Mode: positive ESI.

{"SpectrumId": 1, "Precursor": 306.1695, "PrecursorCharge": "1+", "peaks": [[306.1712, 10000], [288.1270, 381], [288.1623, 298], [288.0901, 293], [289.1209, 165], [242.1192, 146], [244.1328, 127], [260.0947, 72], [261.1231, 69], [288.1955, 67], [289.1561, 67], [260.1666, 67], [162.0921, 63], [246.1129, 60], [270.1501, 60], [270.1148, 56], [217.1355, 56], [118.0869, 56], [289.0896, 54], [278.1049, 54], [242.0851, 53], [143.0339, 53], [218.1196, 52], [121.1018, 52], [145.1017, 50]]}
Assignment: Low-mass fragments fit 143.0339 C6H7O4+, 121.1018 C9H13+, 118.0869 C5H12NO2+. RT = 2.4 min

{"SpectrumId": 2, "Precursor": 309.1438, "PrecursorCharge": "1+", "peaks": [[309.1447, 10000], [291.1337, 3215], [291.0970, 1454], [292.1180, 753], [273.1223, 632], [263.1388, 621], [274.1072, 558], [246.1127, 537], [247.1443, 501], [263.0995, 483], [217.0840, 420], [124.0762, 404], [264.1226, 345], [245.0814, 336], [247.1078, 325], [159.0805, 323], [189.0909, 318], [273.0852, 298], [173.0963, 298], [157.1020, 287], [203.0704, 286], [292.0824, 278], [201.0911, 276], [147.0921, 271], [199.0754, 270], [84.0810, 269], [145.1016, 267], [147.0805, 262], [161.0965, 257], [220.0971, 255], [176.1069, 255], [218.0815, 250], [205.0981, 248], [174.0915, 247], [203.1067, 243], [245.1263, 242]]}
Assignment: Low-mass fragments fit 147.0921 C9H11N2+, 124.0762 C7H10NO+, 84.0810 C5H10N+. RT = 2.5 min

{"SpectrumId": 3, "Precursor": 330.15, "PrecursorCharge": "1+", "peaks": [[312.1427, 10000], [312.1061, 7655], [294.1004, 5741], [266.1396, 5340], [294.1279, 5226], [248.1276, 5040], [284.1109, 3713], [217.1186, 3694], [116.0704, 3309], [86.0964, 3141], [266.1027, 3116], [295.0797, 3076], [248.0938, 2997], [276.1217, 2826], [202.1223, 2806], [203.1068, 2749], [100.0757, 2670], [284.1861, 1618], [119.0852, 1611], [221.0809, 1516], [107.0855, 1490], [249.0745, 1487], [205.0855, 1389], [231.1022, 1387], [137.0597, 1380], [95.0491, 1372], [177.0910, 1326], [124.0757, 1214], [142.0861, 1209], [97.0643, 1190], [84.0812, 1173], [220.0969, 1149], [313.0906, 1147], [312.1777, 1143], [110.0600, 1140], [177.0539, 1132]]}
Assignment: Low-mass fragments fit 142.0861 C7H12NO2+, 124.0757 C7H10NO+, 119.0852 C9H11+, 116.0704 C5H10NO2+, 110.0600 C6H8NO+, 107.0855 C8H11+, 100.0757 C5H10NO+, 95.0491 C6H7O+, 86.0964 C5H12N+, 84.0812 C5H10N+. RT = 2.4 min

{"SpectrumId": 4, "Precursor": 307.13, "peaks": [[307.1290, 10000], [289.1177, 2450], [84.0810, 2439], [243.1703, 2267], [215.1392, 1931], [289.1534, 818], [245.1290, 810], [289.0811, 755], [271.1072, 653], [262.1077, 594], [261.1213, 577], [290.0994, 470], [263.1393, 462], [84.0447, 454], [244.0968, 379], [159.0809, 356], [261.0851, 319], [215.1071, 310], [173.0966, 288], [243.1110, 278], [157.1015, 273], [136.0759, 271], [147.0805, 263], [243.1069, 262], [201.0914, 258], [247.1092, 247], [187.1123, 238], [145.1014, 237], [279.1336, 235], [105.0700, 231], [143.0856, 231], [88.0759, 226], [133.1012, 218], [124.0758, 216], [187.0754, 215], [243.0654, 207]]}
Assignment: Low-mass fragments fit 143.0856 C11H11+, 136.0759 C8H10NO+, 124.0758 C7H10NO+, 105.0700 C8H9+, 88.0759 C4H10NO+, 84.0810 C5H10N+, 84.0447 C4H6NO+. RT = 2.4 min

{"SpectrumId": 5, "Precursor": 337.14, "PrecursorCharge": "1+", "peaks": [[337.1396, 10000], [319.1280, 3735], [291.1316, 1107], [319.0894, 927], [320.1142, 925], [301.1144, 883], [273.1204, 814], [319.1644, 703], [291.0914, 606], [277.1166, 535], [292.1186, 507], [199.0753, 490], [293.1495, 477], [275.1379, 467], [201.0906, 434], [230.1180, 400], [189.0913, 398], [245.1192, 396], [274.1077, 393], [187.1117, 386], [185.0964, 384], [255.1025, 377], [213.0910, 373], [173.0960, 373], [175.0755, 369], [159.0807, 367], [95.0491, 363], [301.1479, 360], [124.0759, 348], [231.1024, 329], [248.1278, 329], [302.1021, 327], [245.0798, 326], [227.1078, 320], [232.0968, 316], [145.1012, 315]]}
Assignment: Low-mass fragments fit 124.0759 C7H10NO+, 95.0491 C6H7O+. RT = 2.4 min

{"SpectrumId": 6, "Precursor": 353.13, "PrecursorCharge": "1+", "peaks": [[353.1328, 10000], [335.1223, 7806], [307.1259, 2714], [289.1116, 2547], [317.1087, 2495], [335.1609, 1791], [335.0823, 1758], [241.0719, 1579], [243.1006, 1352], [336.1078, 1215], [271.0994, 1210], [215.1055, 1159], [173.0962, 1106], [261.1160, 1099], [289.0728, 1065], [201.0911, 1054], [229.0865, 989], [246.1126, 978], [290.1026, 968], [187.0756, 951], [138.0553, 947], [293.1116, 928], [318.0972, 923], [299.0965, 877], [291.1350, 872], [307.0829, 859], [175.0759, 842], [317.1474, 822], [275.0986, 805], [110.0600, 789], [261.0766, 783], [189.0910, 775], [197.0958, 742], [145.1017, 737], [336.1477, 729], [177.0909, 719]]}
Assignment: Reads as calcium adduct ion (CaC11H27N3O5S+). Confidence 0.66. RT = 2.5 min

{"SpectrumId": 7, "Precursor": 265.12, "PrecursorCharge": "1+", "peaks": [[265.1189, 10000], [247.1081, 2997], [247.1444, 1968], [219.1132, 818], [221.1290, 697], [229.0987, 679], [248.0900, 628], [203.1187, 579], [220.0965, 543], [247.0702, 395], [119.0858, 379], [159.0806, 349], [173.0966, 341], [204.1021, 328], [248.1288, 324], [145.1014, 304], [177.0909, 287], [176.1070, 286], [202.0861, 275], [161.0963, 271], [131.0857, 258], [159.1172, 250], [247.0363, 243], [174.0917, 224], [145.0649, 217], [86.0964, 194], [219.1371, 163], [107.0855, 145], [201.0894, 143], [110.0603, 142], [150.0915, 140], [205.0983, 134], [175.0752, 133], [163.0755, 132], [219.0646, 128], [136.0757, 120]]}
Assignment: Low-mass fragments fit 159.1172 C12H15+, 131.0857 C10H11+, 119.0858 C9H11+, 86.0964 C5H12N+. RT = 2.4 min

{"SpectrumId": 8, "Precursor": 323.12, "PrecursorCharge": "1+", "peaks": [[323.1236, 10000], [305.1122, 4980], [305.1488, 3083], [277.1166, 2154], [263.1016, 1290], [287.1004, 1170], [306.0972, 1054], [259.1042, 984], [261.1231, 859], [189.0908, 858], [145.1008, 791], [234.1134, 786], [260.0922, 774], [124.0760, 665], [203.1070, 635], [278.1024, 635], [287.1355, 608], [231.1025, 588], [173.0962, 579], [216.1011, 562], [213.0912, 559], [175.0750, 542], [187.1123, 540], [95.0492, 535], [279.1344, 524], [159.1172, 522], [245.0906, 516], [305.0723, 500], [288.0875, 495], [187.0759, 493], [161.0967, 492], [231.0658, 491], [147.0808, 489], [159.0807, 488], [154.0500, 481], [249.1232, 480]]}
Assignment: Low-mass fragments fit 159.1172 C12H15+, 154.0500 C7H8NO3+, 124.0760 C7H10NO+, 95.0492 C6H7O+. RT = 2.5 min

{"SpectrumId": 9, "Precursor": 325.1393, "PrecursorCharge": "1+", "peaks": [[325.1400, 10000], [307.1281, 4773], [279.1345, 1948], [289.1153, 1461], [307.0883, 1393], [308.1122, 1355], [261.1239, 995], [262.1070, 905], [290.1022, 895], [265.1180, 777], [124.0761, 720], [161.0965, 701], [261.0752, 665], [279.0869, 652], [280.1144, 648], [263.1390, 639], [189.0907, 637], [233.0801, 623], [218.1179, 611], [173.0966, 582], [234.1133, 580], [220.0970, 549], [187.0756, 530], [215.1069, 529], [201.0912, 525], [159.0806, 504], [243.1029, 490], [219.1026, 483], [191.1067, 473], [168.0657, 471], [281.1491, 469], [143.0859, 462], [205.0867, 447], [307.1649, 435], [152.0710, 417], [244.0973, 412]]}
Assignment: Low-mass fragments fit 168.0657 C8H10NO3+, 152.0710 C8H10NO2+, 143.0859 C11H11+, 124.0761 C7H10NO+. RT = 2.4 min

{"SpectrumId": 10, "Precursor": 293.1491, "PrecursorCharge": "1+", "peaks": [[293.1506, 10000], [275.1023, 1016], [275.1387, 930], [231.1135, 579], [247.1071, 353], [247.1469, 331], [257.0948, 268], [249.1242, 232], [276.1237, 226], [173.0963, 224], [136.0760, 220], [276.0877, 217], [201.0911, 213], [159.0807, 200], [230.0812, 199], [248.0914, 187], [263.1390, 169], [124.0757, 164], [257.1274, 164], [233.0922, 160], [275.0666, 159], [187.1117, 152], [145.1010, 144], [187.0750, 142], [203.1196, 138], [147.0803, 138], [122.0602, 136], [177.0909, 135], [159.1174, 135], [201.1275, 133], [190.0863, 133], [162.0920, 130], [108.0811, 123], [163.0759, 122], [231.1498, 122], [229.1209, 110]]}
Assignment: Low-mass fragments fit 159.1174 C12H15+, 136.0760 C8H10NO+, 124.0757 C7H10NO+, 122.0602 C7H8NO+, 108.0811 C7H10N+. RT = 2.4 min

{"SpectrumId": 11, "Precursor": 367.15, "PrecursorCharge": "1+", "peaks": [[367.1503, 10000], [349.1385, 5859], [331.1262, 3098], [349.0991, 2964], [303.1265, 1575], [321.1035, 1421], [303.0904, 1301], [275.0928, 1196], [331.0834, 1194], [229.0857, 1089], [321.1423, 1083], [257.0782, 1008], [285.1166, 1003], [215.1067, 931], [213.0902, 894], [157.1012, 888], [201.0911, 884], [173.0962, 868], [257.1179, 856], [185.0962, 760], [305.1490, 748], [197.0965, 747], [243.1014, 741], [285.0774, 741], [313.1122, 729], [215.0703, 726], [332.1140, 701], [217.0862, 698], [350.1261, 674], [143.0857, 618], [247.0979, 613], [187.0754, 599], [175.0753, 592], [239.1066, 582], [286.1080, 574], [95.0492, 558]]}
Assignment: Low-mass fragments fit 143.0857 C11H11+, 95.0492 C6H7O+. RT = 2.5 min

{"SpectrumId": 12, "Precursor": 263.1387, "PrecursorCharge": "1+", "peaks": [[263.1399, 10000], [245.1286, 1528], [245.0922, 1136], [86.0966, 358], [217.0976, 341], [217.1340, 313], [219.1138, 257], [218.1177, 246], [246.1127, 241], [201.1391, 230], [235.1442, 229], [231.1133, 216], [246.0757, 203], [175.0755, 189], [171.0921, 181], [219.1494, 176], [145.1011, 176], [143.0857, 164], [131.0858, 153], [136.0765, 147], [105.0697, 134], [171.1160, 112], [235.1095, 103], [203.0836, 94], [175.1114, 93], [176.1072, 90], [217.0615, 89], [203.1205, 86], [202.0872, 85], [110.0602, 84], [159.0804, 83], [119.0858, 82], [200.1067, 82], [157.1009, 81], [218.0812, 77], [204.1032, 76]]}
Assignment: Low-mass fragments fit 171.0921 C11H11N2+, 143.0857 C11H11+, 131.0858 C10H11+, 119.0858 C9H11+, 110.0602 C6H8NO+, 105.0697 C8H9+, 86.0966 C5H12N+. RT = 2.4 min

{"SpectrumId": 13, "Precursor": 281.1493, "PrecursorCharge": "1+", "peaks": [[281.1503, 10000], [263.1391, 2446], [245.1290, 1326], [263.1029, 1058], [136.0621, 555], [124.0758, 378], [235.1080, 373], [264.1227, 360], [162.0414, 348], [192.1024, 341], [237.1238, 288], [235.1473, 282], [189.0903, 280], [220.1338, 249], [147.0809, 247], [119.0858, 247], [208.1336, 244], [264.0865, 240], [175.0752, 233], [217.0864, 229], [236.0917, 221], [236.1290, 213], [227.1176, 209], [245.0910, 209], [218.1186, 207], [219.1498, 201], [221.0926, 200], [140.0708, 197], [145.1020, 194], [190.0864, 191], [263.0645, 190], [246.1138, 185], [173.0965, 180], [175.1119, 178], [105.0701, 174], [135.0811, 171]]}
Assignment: Low-mass fragments fit 140.0708 C7H10NO2+, 136.0621 C5H6N5+, 135.0811 C9H11O+, 124.0758 C7H10NO+, 119.0858 C9H11+, 105.0701 C8H9+. RT = 2.4 min

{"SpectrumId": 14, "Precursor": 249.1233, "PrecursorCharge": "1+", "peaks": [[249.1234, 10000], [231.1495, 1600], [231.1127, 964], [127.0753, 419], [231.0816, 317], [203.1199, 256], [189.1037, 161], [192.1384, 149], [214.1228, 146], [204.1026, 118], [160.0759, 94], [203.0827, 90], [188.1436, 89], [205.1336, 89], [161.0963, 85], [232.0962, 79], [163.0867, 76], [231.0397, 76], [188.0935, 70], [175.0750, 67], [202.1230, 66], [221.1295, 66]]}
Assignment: Low-mass fragments fit 127.0753 C7H11O2+. RT = 2.5 min

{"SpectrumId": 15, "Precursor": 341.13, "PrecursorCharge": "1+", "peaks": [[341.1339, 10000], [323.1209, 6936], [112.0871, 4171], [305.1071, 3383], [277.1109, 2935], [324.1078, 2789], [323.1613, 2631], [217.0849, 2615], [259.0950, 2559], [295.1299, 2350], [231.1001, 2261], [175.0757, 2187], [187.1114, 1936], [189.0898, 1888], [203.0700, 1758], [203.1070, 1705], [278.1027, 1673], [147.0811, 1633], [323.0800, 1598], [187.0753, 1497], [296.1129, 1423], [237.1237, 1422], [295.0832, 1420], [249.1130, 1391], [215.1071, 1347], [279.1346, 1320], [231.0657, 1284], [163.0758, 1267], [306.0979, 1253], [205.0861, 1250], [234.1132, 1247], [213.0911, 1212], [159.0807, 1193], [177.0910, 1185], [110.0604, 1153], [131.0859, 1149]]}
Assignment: Low-mass fragments fit 131.0859 C10H11+, 112.0871 C5H10N3+, 110.0604 C6H8NO+. RT = 2.4 min

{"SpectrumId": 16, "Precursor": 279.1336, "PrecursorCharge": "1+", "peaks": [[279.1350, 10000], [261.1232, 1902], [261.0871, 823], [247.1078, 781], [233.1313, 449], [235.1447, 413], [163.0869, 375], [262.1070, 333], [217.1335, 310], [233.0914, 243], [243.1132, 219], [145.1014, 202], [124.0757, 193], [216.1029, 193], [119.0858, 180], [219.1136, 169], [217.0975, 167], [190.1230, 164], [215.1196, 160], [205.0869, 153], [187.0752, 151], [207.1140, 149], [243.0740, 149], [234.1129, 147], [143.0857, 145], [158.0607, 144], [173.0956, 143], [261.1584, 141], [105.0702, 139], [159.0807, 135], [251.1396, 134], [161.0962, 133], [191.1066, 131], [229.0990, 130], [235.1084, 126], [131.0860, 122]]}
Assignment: Low-mass fragments fit 143.0857 C11H11+, 131.0860 C10H11+, 124.0757 C7H10NO+, 119.0858 C9H11+, 105.0702 C8H9+. RT = 2.4 min

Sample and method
Source given for the study: environmental samples
Mass spectrometer: Q Exactive
Study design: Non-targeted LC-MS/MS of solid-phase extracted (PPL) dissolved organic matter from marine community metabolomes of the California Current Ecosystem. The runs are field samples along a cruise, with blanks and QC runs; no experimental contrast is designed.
Material: seawater dissolved organic matter
Extract: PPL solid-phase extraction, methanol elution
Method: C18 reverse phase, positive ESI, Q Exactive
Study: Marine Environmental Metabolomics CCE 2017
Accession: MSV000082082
